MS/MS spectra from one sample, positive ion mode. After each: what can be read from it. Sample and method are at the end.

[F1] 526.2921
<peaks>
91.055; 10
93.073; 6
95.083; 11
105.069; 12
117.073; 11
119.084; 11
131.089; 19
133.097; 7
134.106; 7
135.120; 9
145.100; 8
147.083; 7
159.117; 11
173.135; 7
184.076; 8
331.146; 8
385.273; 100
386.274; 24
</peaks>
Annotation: The ion is C27H45NO7P+. RT 370 s.

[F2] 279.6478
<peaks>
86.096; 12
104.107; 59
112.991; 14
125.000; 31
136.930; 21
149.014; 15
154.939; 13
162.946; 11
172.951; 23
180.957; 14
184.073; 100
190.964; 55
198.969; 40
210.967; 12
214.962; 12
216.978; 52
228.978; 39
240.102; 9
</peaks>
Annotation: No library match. No formula scored well. RT 382 s.

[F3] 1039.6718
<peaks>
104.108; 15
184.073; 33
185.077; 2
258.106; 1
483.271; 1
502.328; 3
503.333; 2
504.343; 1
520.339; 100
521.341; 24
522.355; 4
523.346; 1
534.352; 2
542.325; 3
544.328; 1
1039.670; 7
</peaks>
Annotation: Ion formula probably C52H101N2O14P2+. This scan alone may not settle the call. Some main peaks are unassigned, so the spectrum may be mixed. RT 382 s.

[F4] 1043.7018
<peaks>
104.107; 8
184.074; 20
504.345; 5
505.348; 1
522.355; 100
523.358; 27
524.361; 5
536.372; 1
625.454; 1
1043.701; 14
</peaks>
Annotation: The ion is C52H105N2O14P2+. Some main peaks are unassigned, so the spectrum may be mixed. RT 403 s.

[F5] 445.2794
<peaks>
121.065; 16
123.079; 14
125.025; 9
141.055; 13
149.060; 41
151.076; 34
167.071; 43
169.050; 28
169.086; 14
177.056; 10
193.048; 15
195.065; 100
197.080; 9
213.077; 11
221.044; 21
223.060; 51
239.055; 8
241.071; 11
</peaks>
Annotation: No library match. No formula scored well. Fragments with one fitting formula: 151.076 C9H11O2+, 141.055 C7H9O3+, 121.065 C8H9O+. RT 411 s.

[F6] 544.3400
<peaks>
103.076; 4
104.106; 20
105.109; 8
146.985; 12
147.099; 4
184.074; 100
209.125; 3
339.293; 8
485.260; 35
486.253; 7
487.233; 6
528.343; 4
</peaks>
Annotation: Probably LPC 20:4, C28H50NO7P, as [M+H]+. (p = 0.72). RT 413 s.
Peak assignments: 104.106: C5H14NO+; 146.985: C4H4O4P+; 184.074: C5H15NO4P+

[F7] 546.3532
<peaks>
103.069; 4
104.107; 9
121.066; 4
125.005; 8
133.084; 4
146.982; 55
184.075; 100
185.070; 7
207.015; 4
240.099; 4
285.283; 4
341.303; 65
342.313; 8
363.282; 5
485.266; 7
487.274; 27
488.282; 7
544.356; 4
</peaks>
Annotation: The ion is C28H53NO7P+. This scan alone may not settle the call. RT 428 s.

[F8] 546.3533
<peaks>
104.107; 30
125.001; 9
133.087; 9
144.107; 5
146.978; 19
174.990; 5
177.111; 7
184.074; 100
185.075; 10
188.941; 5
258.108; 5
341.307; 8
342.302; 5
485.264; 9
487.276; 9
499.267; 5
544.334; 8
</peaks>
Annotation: The ion is C26H54NNaO7P+. This scan alone may not settle the call. (p = 0.98). RT 430 s.
Peak assignments: 104.107: C5H14NO+

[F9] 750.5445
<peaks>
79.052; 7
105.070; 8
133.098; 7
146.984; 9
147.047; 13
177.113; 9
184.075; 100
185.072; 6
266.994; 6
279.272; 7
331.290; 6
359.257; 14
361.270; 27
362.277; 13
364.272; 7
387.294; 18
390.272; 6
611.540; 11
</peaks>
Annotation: Ion formula probably C43H77NO7P+. RT 533 s.
Peak assignments: 105.070: C8H9+; 146.984: C4H4O4P+; 184.075: C12H10NO+; 359.257: C23H35O3+; 387.294: C28H37N+•; 611.540: C41H71O3+

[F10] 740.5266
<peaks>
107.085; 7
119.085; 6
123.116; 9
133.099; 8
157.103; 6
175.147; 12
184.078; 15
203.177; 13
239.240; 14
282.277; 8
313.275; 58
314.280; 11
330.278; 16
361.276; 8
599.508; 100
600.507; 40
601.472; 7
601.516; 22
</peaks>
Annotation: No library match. No formula scored well. Neutral losses: C2H8NO4P to 599.508. Fragments with one fitting formula: 119.085 C9H11+. RT 552 s.

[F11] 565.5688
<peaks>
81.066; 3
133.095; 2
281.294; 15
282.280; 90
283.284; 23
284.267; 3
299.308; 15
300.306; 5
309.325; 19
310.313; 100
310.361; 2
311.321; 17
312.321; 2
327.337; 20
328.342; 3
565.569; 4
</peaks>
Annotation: The ion is C36H73N2O2+. This scan alone may not settle the call. RT 556 s.

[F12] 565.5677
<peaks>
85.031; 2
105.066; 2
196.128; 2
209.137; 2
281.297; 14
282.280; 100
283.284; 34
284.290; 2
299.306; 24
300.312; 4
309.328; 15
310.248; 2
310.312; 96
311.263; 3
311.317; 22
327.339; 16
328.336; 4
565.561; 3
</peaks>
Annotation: [M+H]+ of C36H72N2O2; probably N-[2-(hexadecanoylamino)ethyl]octadecanamide, CCCCCCCCCCCCCCCCCC(=O)NCCNC(=O)CCCCCCCCCCCCCCC or a near isomer. Likely class: Fatty Acyls. (p = 0.73). RT 557 s.
Peak assignments: 282.280: C18H36NO+; 299.306: C18H39N2O+; 309.328: C20H41N2+; 310.312: C20H40NO+; 565.561: precursor
Structure candidates for C36H72N2O2 [M+H]+, most likely first: N-[2-(hexadecanoylamino)ethyl]octadecanamide, CCCCCCCCCCCCCCCCCC(=O)NCCNC(=O)CCCCCCCCCCCCCCC 0.73; none of these 0.27

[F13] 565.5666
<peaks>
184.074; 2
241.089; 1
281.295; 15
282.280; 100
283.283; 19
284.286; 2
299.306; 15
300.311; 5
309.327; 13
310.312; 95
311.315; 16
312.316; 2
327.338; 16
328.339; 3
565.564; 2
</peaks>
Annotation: [M+H]+ of C36H72N2O2; probably N-[2-(hexadecanoylamino)ethyl]octadecanamide, CCCCCCCCCCCCCCCCCC(=O)NCCNC(=O)CCCCCCCCCCCCCCC or a near isomer. (p = 0.73). RT 560 s.
Peak assignments: 281.295: C18H37N2+; 282.280: C18H36NO+; 299.306: C18H39N2O+; 309.327: C20H41N2+; 310.312: C20H40NO+; 327.338: C20H43N2O+; 565.564: precursor
Structure candidates for C36H72N2O2 [M+H]+, most likely first: N-[2-(hexadecanoylamino)ethyl]octadecanamide, CCCCCCCCCCCCCCCCCC(=O)NCCNC(=O)CCCCCCCCCCCCCCC 0.73; none of these 0.27

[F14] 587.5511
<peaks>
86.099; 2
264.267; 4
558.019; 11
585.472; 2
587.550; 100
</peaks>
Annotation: The ion is C36H72N2NaO2+. Another ion of the same compound would help confirm this. RT 563 s.

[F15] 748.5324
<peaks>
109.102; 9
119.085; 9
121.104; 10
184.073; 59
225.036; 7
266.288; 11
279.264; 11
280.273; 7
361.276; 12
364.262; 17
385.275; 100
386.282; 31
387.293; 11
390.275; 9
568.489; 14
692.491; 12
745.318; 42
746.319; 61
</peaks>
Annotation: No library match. No formula scored well. Fragments with one fitting formula: 119.085 C9H11+. RT 564 s.

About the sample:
Source: Homo sapiens
Acquired on: maXis
Study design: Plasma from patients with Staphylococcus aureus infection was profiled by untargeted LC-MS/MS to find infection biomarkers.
Material: plasma
Title: S aureus infection biomarkers
Keywords: GNPS, Metabolomics, plasma, human
